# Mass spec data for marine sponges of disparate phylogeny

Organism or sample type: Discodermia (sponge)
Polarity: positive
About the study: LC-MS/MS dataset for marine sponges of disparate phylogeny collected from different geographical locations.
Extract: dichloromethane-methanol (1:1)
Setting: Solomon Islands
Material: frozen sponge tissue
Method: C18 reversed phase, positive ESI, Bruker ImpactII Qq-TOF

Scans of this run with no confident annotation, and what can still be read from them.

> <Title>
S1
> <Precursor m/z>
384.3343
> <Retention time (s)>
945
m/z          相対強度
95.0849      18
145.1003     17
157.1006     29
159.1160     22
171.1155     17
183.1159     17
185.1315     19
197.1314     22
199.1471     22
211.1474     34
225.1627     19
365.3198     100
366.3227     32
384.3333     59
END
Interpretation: Ion formula probably C27H43O+. The selected precursor is its M+1 isotope peak. (p = 0.89)

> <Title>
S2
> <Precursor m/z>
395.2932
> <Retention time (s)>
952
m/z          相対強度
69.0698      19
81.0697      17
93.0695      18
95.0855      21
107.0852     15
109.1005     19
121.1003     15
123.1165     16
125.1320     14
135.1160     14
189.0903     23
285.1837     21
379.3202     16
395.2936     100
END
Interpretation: Ranked ion formulas (unconfirmed): C27H39O2+ (score 0.72, explains 95%). If C27H39O2+: peaks explained: 285.1837 C19H25O2+, 189.0903 C12H13O2+, 135.1160 C10H15+, 125.1320 C9H17+, 123.1165 C9H15+, 121.1003 C9H13+, 109.1005 C8H13+, 107.0852 C8H11+, 95.0855 C7H11+, 93.0695 C7H9+, 81.0697 C6H9+, 69.0698 C5H9+.

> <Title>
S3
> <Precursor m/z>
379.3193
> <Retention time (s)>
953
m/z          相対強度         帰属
79.0539      37           C6H7+
81.0696      74           C6H9+
89.0593      40
93.0696      66           C7H9+
95.0853      100          C7H11+
107.0851     51           C8H11+
109.1008     65           C8H13+
121.1006     55           C9H13+
123.1162     39           C9H15+
135.1160     51           C10H15+
149.1315     40           C11H17+
233.2254     32           C17H29+ loss of C7H14O3
377.3047     34
379.3195     66           precursor
END
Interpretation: Ion formula probably C24H43O3+. (p = 0.76)

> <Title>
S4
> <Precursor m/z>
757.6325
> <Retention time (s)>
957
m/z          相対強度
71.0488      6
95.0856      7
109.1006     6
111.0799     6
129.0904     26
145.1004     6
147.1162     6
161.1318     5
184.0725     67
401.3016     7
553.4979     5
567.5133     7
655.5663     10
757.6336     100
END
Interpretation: By mass alone: 161.1318 C12H17+, 147.1162 C11H15+, 145.1004 C11H13+, 109.1006 C8H13+, 95.0856 C7H11+.

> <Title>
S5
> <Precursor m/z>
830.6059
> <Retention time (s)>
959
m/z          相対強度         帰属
86.0960      4
104.1065     60           C5H14NO+
105.1092     4
124.9994     6            C2H6O4P+
168.0770     4
184.0723     100          C5H15NO4P+
185.0754     6
401.3026     3
453.3338     2
477.2964     3
536.4428     34
537.4457     12
538.4471     2
830.6045     20           precursor
END
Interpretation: Ion formula probably C49H85NO7P+. (p = 0.66)

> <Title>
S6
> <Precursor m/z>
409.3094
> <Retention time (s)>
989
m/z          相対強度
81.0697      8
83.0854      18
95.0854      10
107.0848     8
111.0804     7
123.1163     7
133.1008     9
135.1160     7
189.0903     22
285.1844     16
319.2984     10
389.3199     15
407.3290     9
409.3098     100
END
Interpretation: Ranked ion formulas (unconfirmed): C28H41O2+ (score 0.74, explains 88%). If C28H41O2+: main product ions: 285.1844 C19H25O2+, 189.0903 C12H13O2+, 135.1160 C10H15+, 133.1008 C10H13+, 123.1163 C9H15+, 111.0804 C7H11O+, 107.0848 C8H11+, 95.0854 C7H11+, 83.0854 C6H11+, 81.0697 C6H9+.

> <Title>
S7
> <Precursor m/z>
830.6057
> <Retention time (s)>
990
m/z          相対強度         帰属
86.0963      3
104.1065     37           C5H14NO+
105.1101     2
124.9993     6            C2H6O4P+
168.0774     3
184.0724     100          C5H15NO4P+
185.0759     4
425.3393     1
433.3279     3
536.4435     19
537.4470     6
830.6063     11           precursor
END
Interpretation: Ion formula probably C49H85NO7P+. (p = 0.66)

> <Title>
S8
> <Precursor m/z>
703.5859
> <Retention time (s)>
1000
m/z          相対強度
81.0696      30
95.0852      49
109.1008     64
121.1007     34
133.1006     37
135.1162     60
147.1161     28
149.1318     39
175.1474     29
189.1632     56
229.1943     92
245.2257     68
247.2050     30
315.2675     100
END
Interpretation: Ranked ion formulas (unconfirmed): C44H79O6+ (score 0.58, explains 100%). The first would be C44H78O6 as [M+H]+. If C44H79O6+: fragments: 315.2675 C22H35O+, 247.2050 C17H27O+, 245.2257 C18H29+, 229.1943 C17H25+, 189.1632 C14H21+, 175.1474 C13H19+, 149.1318 C11H17+, 147.1161 C11H15+, 135.1162 C10H15+, 133.1006 C10H13+, 121.1007 C9H13+, 109.1008 C8H13+, 95.0852 C7H11+, 81.0696 C6H9+.

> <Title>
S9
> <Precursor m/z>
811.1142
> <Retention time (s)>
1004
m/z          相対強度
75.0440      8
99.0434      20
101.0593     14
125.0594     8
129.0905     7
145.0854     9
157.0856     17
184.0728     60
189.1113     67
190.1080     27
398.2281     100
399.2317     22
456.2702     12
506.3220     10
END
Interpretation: By mass alone: 157.0856 C8H13O3+, 75.0440 C3H7O2+.

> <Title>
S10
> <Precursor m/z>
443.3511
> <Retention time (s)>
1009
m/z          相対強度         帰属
81.0697      13           C6H9+
83.0853      15           C6H11+
93.0691      10           C7H9+
95.0848      13           C7H11+
107.0848     16           C8H11+
109.1010     14           C8H13+
121.1002     9            C9H13+
173.0958     8            C12H13O+
191.1055     9            C12H15O2+
407.3299     15           C29H43O+ loss of 2 H2O
425.3410     24           C29H45O2+ loss of H2O
426.3439     9
441.3733     16
443.3514     100          precursor
END
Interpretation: Likely formula C29H46O3 ([M+H]+, ion C29H47O3+). (p = 0.84).
Ranked candidates for C29H46O3 [M+H]+: CC(CCC(C)C1CCC2C3=CC(=O)C4(O)CC(O)CCC4(C)C3CCC21C)C1CC1C, p=7%; 7-dehydroporiferasterol peroxide, CCC(C=CC(C)C1CCC2C1(C)CCC1C23C=CC2(CC(O)CCC12C)OO3)C(C)C, p=4%; CC(=CC(C)C1CCC2C1(C)CCC1C23C=CC2(CC(O)CCC12C)OO3)C(C)C(C)C, p=3%; none of these, p=86%

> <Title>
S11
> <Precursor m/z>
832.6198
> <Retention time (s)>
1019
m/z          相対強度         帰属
86.0960      2
104.1068     12           C5H14NO+
124.9992     3
184.0726     100
185.0757     6
369.3358     1
536.4435     6
537.4473     2
830.6054     3
832.6206     15           precursor
END
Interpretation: Ion formula probably C47H88NNaO7P+. Another ion of the same compound would help confirm this. (p = 0.60)

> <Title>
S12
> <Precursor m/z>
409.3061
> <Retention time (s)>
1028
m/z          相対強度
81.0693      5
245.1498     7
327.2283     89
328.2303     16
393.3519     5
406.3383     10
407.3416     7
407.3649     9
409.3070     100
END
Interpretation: By mass alone: 81.0693 C6H9+. Ranked ion formulas (unconfirmed): C23H41N2O4+ (score 0.21, explains 49%).

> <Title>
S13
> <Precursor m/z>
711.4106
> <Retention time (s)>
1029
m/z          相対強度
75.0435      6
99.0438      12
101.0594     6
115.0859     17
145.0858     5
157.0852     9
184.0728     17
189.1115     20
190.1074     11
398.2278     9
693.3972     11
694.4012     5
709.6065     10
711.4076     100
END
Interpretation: Mass differences fit H2O to 693.3972. By mass alone: 145.0858 C7H13O3+, 115.0859 C5H11N2O+, 75.0435 C3H7O2+.

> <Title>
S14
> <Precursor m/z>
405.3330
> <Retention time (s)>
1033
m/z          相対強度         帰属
95.0851      3            C7H11+
105.0695     2            C8H9+
107.0854     3            C8H11+
109.1011     4            C8H13+
119.0848     4            C9H11+
145.1002     3            C11H13+
147.1154     3            C11H15+
187.1470     3            C14H19+
327.2296     4
405.3329     100          precursor
END
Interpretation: Tentatively methyl 4-oxotricosanoate, CCCCCCCCCCCCCCCCCCCC(=O)CCC(=O)OC or a related isomer (C24H46O3, [M+Na]+). Another ion of the same compound would help confirm this. (p = 0.51)

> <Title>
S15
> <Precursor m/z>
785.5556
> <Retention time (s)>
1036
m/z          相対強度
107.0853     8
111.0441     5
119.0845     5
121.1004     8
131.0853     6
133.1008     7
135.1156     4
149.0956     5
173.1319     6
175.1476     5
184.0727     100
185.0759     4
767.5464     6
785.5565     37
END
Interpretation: By mass alone: 173.1319 C13H17+, 133.1008 C10H13+, 131.0853 C10H11+, 121.1004 C9H13+, 119.0845 C9H11+, 111.0441 C6H7O2+, 107.0853 C8H11+.
